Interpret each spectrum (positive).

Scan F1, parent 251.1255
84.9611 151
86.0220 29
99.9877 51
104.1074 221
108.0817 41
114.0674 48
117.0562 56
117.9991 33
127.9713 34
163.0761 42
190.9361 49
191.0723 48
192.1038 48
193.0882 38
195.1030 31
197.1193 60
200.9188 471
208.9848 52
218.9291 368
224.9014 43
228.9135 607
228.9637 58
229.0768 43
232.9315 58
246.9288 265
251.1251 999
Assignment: Best ion formula, uncertain: C12H20NaO4+. A better scan would help confirm this. Much of the strong signal is not assigned to this ion. RT = 96 s

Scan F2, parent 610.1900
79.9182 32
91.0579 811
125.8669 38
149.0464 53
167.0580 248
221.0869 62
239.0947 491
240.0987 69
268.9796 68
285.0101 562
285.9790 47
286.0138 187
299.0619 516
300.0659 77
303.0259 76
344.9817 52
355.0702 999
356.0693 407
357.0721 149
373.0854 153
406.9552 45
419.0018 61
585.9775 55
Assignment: Reads as siloxane background ion. RT = 89 s

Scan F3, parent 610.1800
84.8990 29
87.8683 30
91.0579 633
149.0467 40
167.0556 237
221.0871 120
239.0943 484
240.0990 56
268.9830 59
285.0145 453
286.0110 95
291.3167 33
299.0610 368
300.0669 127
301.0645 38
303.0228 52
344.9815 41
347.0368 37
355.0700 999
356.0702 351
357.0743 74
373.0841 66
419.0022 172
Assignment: Reads as siloxane background ion. RT = 109 s

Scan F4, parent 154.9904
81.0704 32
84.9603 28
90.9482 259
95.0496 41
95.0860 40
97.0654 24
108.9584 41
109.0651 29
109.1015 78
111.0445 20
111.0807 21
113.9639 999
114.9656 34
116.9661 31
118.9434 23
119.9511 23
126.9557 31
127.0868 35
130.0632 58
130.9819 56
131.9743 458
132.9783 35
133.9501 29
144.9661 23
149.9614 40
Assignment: Reads as inorganic or metal-containing ion. RT = 86 s

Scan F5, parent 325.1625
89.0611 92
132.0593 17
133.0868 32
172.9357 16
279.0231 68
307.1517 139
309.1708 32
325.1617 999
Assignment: Best ion formula, uncertain: C15H26NaO6+. RT = 112 s.
Peaks: m/z 89.0611 C4H9O2+ | m/z 133.0868 C6H13O3+ | m/z 307.1517 C15H24NaO5+ (loss of H2O) | m/z 325.1617 precursor

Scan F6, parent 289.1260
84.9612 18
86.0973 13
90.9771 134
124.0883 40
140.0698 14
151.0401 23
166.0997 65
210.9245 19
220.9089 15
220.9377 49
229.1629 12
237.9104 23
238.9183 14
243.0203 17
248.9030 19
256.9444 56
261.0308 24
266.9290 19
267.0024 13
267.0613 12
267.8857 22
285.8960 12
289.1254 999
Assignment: The ion is C11H22NaO7+. This ion alone may not settle the call. RT = 103 s

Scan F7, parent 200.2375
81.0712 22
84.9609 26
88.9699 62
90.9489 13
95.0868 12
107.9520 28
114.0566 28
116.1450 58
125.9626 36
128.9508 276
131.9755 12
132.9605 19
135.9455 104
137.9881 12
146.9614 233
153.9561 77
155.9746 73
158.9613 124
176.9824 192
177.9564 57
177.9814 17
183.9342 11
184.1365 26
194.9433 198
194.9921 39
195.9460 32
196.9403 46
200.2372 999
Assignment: Reads as inorganic or metal-containing ion. RT = 99 s

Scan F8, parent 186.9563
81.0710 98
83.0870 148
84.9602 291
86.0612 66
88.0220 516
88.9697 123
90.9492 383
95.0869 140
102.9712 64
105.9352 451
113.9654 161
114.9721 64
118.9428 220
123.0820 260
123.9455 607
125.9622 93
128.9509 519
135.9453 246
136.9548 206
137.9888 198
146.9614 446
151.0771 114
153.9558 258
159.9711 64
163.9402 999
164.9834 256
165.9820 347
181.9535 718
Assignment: Reads as inorganic or metal-containing ion. RT = 107 s

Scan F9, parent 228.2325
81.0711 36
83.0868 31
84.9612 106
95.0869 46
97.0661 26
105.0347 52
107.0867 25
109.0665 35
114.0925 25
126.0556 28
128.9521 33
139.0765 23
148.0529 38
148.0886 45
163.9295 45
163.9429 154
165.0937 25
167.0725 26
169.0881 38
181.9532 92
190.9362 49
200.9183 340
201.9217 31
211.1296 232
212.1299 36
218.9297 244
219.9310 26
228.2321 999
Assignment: Best ion formula, uncertain: C14H30NO+. The call may need more than this one scan. Much of the strong signal is not assigned to this ion. RT = 97 s

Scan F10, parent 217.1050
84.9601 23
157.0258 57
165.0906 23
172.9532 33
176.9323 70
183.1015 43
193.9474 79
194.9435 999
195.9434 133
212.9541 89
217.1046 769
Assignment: Reads as inorganic or metal-containing ion. RT = 93 s

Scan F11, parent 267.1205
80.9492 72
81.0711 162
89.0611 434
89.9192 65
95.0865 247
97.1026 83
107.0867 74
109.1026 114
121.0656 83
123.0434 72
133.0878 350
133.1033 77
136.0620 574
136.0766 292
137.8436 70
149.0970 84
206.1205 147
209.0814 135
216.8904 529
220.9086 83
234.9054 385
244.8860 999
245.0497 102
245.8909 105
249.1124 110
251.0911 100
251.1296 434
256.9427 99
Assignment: Low-mass fragments fit 136.0766 C8H10NO+, 109.1026 C8H13+, 107.0867 C8H11+, 97.1026 C7H13+, 95.0865 C7H11+, 89.0611 C4H9O2+, 81.0711 C6H9+. Formula: undetermined. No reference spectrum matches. RT = 101 s

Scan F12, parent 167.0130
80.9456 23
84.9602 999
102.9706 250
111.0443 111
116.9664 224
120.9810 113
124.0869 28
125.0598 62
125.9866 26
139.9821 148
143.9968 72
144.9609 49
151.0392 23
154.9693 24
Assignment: Reads as inorganic or metal-containing ion. RT = 107 s

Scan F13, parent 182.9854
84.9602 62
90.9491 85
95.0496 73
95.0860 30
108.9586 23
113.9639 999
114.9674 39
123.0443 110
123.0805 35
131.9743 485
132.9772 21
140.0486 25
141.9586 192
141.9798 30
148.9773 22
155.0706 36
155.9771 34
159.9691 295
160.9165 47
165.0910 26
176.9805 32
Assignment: Reads as inorganic or metal-containing ion. RT = 106 s

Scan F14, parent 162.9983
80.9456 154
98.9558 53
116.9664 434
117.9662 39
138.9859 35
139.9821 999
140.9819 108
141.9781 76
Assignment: Reads as inorganic or metal-containing ion. RT = 99 s

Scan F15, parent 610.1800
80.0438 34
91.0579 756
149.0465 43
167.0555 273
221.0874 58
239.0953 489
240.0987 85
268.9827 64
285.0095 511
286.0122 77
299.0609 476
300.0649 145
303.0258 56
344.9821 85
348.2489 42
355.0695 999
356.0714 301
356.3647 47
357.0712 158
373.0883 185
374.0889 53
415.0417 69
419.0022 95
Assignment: Reads as siloxane background ion. RT = 84 s

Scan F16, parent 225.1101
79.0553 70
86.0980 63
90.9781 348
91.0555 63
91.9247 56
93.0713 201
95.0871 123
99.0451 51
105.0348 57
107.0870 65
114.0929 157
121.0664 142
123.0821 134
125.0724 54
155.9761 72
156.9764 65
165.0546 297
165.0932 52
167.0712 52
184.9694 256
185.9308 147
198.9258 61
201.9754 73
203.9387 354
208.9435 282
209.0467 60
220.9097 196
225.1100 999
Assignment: Low-mass fragments fit 99.0451 C5H7O2+. Formula: undetermined. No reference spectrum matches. RT = 99 s

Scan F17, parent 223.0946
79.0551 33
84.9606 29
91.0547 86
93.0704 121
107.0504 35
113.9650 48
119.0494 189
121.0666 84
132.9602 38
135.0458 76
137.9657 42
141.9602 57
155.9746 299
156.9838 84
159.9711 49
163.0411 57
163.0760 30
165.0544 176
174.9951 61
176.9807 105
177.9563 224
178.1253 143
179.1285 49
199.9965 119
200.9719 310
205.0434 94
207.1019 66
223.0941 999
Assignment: Best ion formula, uncertain: C10H16NaO4+. The call may need more than this one scan. RT = 87 s

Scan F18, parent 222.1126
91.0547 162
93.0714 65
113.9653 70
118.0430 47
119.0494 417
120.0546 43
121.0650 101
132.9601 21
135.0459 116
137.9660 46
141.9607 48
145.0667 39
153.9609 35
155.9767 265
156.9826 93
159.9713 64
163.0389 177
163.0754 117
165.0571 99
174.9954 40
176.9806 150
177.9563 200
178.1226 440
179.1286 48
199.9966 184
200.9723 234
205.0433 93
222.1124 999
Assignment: The ion is C12H16NO3+. RT = 95 s

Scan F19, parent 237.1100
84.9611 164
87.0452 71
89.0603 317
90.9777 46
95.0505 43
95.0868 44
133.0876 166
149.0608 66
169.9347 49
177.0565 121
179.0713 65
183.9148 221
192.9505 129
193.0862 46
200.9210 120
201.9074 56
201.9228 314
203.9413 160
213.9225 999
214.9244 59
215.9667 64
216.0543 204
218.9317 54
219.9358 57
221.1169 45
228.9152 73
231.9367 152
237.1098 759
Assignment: Best ion formula, uncertain: C11H18NaO4+. This ion alone may not settle the call. Much of the strong signal is not assigned to this ion. RT = 108 s

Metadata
Organism listed for the study: Homo sapiens
MS platform: Q Exactive
Preparation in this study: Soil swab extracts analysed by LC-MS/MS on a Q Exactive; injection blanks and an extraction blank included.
Run details: health: pre rupture; material: soil beneath corpse left hip; treatment: corpse decomposition; time: 4 days since placement; setting: pine forest
Title: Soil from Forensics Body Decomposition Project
Keywords: Corpse, Swab, Decomposition
